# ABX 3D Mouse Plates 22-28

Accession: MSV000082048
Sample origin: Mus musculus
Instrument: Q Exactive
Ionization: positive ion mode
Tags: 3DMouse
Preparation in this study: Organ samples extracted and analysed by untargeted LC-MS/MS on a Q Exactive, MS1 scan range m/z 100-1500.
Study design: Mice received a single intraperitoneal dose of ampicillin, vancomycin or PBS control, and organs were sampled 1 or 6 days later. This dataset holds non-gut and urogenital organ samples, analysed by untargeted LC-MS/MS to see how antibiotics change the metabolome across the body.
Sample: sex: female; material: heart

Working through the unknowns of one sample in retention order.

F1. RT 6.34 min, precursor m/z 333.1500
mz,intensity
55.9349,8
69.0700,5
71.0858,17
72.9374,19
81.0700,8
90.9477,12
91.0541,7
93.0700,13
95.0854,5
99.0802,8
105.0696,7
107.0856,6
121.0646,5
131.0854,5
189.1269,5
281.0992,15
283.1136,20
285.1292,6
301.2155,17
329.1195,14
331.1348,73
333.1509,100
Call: Low-mass fragments fit 131.0854 C10H11+, 121.0646 C8H9O+, 107.0856 C8H11+, 105.0696 C8H9+, 99.0802 C6H11O+, 95.0854 C7H11+, 93.0700 C7H9+, 91.0541 C7H7+, 81.0700 C6H9+, 71.0858 C5H11+, 69.0700 C5H9+. Formula: undetermined. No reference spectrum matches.

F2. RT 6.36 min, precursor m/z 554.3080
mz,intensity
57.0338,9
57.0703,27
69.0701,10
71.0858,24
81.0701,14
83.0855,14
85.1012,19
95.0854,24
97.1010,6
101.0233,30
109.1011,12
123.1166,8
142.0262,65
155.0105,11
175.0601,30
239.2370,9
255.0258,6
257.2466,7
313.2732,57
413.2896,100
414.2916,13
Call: Likely the lipid PE 20:1;O2 (C25H48NO10P, [M+H]+). Confidence 0.83.
Peak assignments: 413.2896 C23H41O6+ | 313.2732 C19H37O3+ | 257.2466 C16H33O2+ | 255.0258 C7H12O8P+ | 239.2370 C16H31O+ | 175.0601 C7H11O5+ | 155.0105 C3H8O5P+ | 142.0262 C2H9NO4P+ | 123.1166 C9H15+ | 109.1011 C8H13+ | 101.0233 C4H5O3+ | 97.1010 C7H13+ | 95.0854 C7H11+ | 85.1012 C6H13+ | 83.0855 C6H11+ | 81.0701 C6H9+ | 71.0858 C5H11+ | 69.0701 C5H9+ | 57.0703 C4H9+ | 57.0338 C3H5O+

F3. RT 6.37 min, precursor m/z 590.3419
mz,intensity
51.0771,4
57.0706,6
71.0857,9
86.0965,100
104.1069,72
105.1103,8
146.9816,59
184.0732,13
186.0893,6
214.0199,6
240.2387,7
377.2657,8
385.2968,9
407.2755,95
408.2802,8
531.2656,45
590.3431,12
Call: Tentatively the lipid PC 19:0;O (C27H54NO9P, [M+Na]+). Confidence 0.73.
Peak assignments: 590.3431 precursor | 407.2755 C22H40NaO5+ | 377.2657 C21H38NaO4+ | 146.9816 C2H5NaO4P+ | 104.1069 C5H14NO+ | 86.0965 C5H12N+ | 71.0857 C5H11+ | 57.0706 C4H9+

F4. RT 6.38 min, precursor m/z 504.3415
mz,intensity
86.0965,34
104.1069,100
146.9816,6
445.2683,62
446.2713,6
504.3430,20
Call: Tentatively the lipid LPC O-16:0 (C24H52NO6P, [M+Na]+). Confidence 0.64.
Peak assignments: 504.3430 precursor | 445.2683 C21H43NaO6P+ (loss of C3H9N) | 146.9816 C2H5NaO4P+ | 104.1069 C5H14NO+ | 86.0965 C5H12N+

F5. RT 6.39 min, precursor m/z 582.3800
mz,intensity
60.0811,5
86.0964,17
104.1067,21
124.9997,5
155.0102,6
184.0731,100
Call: Low-mass fragments fit 104.1067 C5H14NO+, 86.0964 C5H12N+. Formula: undetermined. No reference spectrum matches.

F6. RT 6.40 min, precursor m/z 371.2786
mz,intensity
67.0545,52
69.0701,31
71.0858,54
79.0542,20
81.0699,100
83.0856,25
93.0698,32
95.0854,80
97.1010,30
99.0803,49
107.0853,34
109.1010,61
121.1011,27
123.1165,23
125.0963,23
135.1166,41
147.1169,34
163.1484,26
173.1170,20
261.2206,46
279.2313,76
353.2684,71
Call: Ion C21H39O5+, likely [M+H]+ of C21H38O5; structure open. Confidence 0.71.
Peak assignments: 353.2684 C21H37O4+ (loss of H2O) | 279.2313 C18H31O2+ (loss of C3H8O3) | 261.2206 C18H29O+ | 173.1170 C9H17O3+ | 163.1484 C12H19+ | 147.1169 C11H15+ | 135.1166 C10H15+ | 125.0963 C8H13O+ | 123.1165 C9H15+ | 121.1011 C9H13+ | 109.1010 C8H13+ | 107.0853 C8H11+ | 99.0803 C6H11O+ | 97.1010 C7H13+ | 95.0854 C7H11+ | 93.0698 C7H9+ | 83.0856 C6H11+ | 81.0699 C6H9+ | 79.0542 C6H7+ | 71.0858 C5H11+ | 69.0701 C5H9+ | 67.0545 C5H7+

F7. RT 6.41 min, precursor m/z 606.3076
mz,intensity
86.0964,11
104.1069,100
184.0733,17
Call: Low-mass fragments fit 104.1069 C5H14NO+, 86.0964 C5H12N+. Formula: undetermined. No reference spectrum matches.

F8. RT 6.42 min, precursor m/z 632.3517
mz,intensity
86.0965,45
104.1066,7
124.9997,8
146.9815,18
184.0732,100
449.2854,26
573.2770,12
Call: Ion formula probably C29H56NNaO10P+. This ion alone may not settle the call. Confidence 0.76.
Peak assignments: 573.2770 C26H47NaO10P+ (loss of C3H9N) | 449.2854 C24H42NaO6+ | 146.9815 C2H5NaO4P+ | 104.1066 C5H14NO+ | 86.0965 C5H12N+
